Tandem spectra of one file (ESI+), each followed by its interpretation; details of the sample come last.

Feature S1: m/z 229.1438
large (above 20% of base peak): [81.0701 [C6H9+ (loss of C6H12O4)], 95.0857 [C7H11+ (loss of C5H10O4)], 109.1012 [C8H13+ (loss of C4H8O4)], 121.1012 [C9H13+ (loss of C3H8O4)], 123.1168 [C9H15+ (loss of C3H6O4)], 137.0962 [C9H13O+ (loss of C3H8O3)], 147.1169 [C11H15+ (loss of CH6O4)], 165.1277 [C11H17O+ (loss of CH2O2 + H2O)], 177.1272, 195.1380, 213.1485, 229.1438 [C12H21O4+ precursor]]
medium (5-20%): [105.0700 [C8H9+ (loss of C4H12O4)], 119.0858 [C9H11+ (loss of C3H10O4)], 123.0805 [C8H11O+ (loss of C4H10O3)], 135.1168 [C10H15+ (loss of C2H6O4)], 149.1325 [C11H17+ (loss of CH4O4)], 151.1120 [C10H15O+ (loss of C2H6O3)], 157.1013 [C12H13+ (loss of H8O4)], 174.1855, 175.1120 [C12H15O+ (loss of 3 H2O)], 211.1329 [C12H19O3+ (loss of H2O)]]
Call: The ion is C12H21O4+. Retention 207 s.

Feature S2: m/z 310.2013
large (above 20% of base peak): [100.0758 [C5H10NO+], 109.0285 [C6H5O2+], 128.1070 [C7H14NO+ (loss of C10H14O3)], 151.0754 [C9H11O2+ (loss of C8H17NO2)], 310.2013 [C17H28NO4+ precursor]]
medium (5-20%): [59.0495 [C3H7O+], 74.0968 [C4H12N+], 97.0651 [C6H9O+], 99.0441 [C5H7O2+], 109.1016 [C8H13+], 110.1356, 111.0803 [C7H11O+ (loss of C10H17NO3)], 116.9834, 121.1013 [C9H13+ (loss of C8H15NO4)], 123.0806 [C8H11O+ (loss of C9H17NO3)], 124.8476, 144.1021 [C7H14NO2+ (loss of C10H14O2)], 152.0785, 263.2161, 275.1280]
Call: Ion C17H28NO4+, likely [M+H]+ of C17H27NO4; structure open. Retention 208 s.
Candidates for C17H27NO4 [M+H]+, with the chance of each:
35% 4-[4-(3-morpholin-4-ylpropoxy)phenoxy]butan-2-ol, CC(O)CCOc1ccc(OCCCN2CCOCC2)cc1
65% something else

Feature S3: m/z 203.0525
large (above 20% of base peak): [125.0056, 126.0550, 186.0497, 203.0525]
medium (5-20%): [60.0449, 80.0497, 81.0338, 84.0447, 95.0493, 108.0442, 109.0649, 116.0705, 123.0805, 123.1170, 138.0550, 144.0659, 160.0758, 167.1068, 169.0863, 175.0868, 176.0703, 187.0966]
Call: [M+H]+ of C12H10OS; best candidate, uncertain: Diphenylsulfoxide, [O-][S+](c1ccccc1)c1ccccc1. Retention 209 s.

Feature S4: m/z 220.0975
large (above 20% of base peak): [58.0656 [C3H8N+ (loss of C9H6O3)], 81.0337 [C5H5O+ (loss of C7H9NO2)], 87.0442 [C4H7O2+ (loss of C8H7NO)], 93.0699 [C7H9+ (loss of C5H5NO3)], 95.0492 [C6H7O+ (loss of C6H7NO2)], 113.9638, 119.0493 [C8H7O+ (loss of C4H7NO2)], 141.9585, 159.9692, 163.1119, 178.1226]
medium (5-20%): [91.0542 [C7H7+ (loss of C5H7NO3)], 108.0443 [C6H6NO+ (loss of C6H8O2)], 111.0440 [C6H7O2+ (loss of C6H7NO)], 121.0648 [C8H9O+ (loss of C4H5NO2)], 121.1012 [C9H13+ (loss of C3HNO3)], 123.0804 [C8H11O+ (loss of C4H3NO2)], 149.0233 [C8H5O3+ (loss of C4H9N)], 165.0547 [C9H9O3+ (loss of C3H5N)], 178.0865 [C10H12NO2+ (loss of C2H2O)], 204.0658 [C11H10NO3+ (loss of CH4)], 206.0813 [C11H12NO3+ (loss of CH2)]]
Call: Ion formula probably C12H14NO3+. This spectrum alone may not be enough to confirm it. Retention 209 s.

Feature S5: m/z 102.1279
large (above 20% of base peak): [102.1279 [C6H16N+ precursor]]
medium (5-20%): [56.9653, 58.0657 [C3H8N+ (loss of C3H8)], 74.0968 [C4H12N+ (loss of C2H4)]]
small (below 5%): [56.0500, 57.0704 [C4H9+ (loss of C2H7N)], 59.0609, 60.0449, 60.0561, 60.0813 [C3H10N+ (loss of C3H6)], 61.0401, 67.0546, 70.0130, 72.0812 [C4H10N+ (loss of C2H6)], 74.0604, 79.0182, 84.0446, 84.0810, 85.0285, 85.0650, 88.0234]
Call: Ion C6H16N+, likely [M+H]+ of C6H15N; structure open. Retention 210 s.
Candidates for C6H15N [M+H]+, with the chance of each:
42% Triethylamine, CCN(CC)CC
58% something else

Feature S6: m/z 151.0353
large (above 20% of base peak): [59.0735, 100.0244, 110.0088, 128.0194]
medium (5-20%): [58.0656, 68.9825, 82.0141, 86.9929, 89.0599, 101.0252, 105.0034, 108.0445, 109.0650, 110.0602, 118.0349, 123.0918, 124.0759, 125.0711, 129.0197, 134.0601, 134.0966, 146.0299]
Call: Likely magnesium adduct ion: MgC5H7N2O2+. This scan alone may not settle the call. Retention 210 s.

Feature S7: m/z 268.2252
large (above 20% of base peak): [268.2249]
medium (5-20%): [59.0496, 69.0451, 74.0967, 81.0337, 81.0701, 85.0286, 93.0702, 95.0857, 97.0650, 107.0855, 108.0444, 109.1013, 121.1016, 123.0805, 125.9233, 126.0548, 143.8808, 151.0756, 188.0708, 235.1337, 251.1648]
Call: The ion is C14H31NNaO2+. This ion alone may not settle the call. Retention 212 s.

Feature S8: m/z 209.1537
large (above 20% of base peak): [209.1538 [C13H21O2+ precursor]]
medium (5-20%): [57.0704 [C4H9+ (loss of C9H12O2)], 59.0496 [C3H7O+ (loss of C10H14O)], 73.0287 [C3H5O2+ (loss of C10H16)], 80.9480, 81.0337 [C5H5O+ (loss of C8H16O)], 83.0493 [C5H7O+ (loss of C8H14O)], 84.9599, 107.0857 [C8H11+ (loss of C5H10O2)], 109.0649 [C7H9O+ (loss of C6H12O)], 109.1012 [C8H13+ (loss of C5H8O2)], 121.1012 [C9H13+ (loss of C4H8O2)], 123.0805 [C8H11O+ (loss of C5H10O)], 133.1012 [C10H13+ (loss of C3H8O2)], 135.1167 [C10H15+ (loss of C3H6O2)], 143.9971, 150.0552, 151.1116 [C10H15O+ (loss of C3H6O)], 153.0911 [C9H13O2+ (loss of C4H8)], 164.0704, 164.1069, 192.1020]
Call: The ion is C13H21O2+. Retention 212 s.
Candidates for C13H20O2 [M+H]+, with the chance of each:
31% CC(=O)C=CC12OC1(C)CCCC2(C)C
4% Carvyl propionate, C=C(C)C1CC=C(C)C(OC(=O)CC)C1
65% something else

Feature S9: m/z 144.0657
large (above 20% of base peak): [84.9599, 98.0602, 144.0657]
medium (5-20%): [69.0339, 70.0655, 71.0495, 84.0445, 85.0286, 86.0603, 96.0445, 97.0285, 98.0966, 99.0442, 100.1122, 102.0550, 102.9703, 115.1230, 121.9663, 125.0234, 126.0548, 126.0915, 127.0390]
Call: The ion is C6H10NO3+. This ion alone may not settle the call. Retention 213 s.

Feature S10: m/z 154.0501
large (above 20% of base peak): [58.0657, 80.0497 [C5H6N+ (loss of C2H2O3)], 108.0445 [C6H6NO+ (loss of CH2O2)], 125.0711, 126.0551 [C6H8NO2+ (loss of CO)], 136.0759]
medium (5-20%): [59.0735, 81.0338 [C5H5O+ (loss of C2H3NO2)], 81.0701, 98.0601 [C5H8NO+ (loss of C2O2)], 108.0807, 109.0286 [C6H5O2+ (loss of CH3NO)], 109.0479, 109.0649, 109.1012, 111.0441 [C6H7O2+ (loss of HNCO)], 112.0758, 113.9638, 127.1230, 130.0169, 135.0918, 154.0502 [C7H8NO3+ precursor]]
Call: Ion C7H8NO3+, likely [M+H]+ of C7H7NO3; structure open. Retention 214 s.

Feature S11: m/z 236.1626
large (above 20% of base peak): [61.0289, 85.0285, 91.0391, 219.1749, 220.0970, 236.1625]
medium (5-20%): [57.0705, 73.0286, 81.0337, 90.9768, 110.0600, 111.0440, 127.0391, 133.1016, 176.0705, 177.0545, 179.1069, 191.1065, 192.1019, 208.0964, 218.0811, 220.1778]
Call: The ion is C12H23NNaO2+. This ion alone may not settle the call. Retention 216 s.

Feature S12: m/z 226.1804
large (above 20% of base peak): [69.0703 [C5H9+ (loss of C8H15NO2)], 71.0495 [C4H7O+ (loss of C9H17NO)], 81.0701 [C6H9+ (loss of C7H15NO2)], 83.0858 [C6H11+ (loss of C7H13NO2)], 90.9768, 93.0700 [C7H9+ (loss of C6H15NO2)], 95.0856 [C7H11+ (loss of C6H13NO2)], 107.0856 [C8H11+ (loss of C5H13NO2)], 109.1013 [C8H13+ (loss of C5H11NO2)], 121.1013 [C9H13+ (loss of C4H11NO2)], 163.1483 [C12H19+ (loss of CH5NO2)], 180.1748 [C12H22N+ (loss of CH2O2)], 208.1696 [C13H22NO+ (loss of H2O)], 209.1538 [C13H21O2+ (loss of NH3)], 226.1803 [C13H24NO2+ precursor]]
medium (5-20%): [55.0548 [C4H7+ (loss of C9H17NO2)], 57.0705 [C4H9+ (loss of C9H15NO2)], 67.0546 [C5H7+ (loss of C8H17NO2)], 85.0650 [C5H9O+ (loss of C8H15NO)], 97.0649 [C6H9O+ (loss of C7H15NO)], 97.1013 [C7H13+ (loss of C6H11NO2)], 149.1327 [C11H17+ (loss of C2H7NO2)]]
Call: Ion formula probably C13H24NO2+. Retention 217 s.

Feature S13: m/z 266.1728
large (above 20% of base peak): [266.1727 [C13H25NNaO3+ precursor]]
medium (5-20%): [59.0497 [C3H7O+]]
small (below 5%): [55.0547 [C4H7+], 58.9163, 81.0223, 91.0544 [C7H7+ (loss of C6H18NNaO3)], 107.0857 [C8H11+ (loss of C5H14NNaO3)], 119.0860 [C9H11+ (loss of C4H14NNaO3)], 120.8864, 175.1120 [C12H15O+ (loss of CH10NNaO2)], 189.0907, 207.1351 [C11H20NaO2+ (loss of C2H5NO)], 249.1844]
Call: Ion C13H25NNaO3+, likely [M+Na]+ of C13H25NO3; structure open. This ion alone may not settle the call. Retention 217 s.

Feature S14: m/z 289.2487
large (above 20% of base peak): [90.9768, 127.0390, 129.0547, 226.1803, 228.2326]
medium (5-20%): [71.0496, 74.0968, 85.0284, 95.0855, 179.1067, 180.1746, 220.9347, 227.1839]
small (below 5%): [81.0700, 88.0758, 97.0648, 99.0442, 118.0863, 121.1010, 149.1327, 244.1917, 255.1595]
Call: Fragments with one fitting formula: 95.0855 C7H11+, 85.0284 C4H5O2+, 74.0968 C4H12N+, 71.0496 C4H7O+. Formula: undetermined. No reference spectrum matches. Retention 217 s.

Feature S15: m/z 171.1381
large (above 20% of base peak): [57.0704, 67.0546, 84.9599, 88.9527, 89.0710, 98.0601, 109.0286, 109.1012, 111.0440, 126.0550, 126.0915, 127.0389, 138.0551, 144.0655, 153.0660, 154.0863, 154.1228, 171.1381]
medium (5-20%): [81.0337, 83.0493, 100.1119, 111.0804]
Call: Ion C10H19O2+, likely [M+H]+ of C10H18O2; structure open. Much of the strong signal is not assigned to this ion. Retention 218 s.

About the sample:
Instrument: Q Exactive
Run type: blank
Method: no injection blank
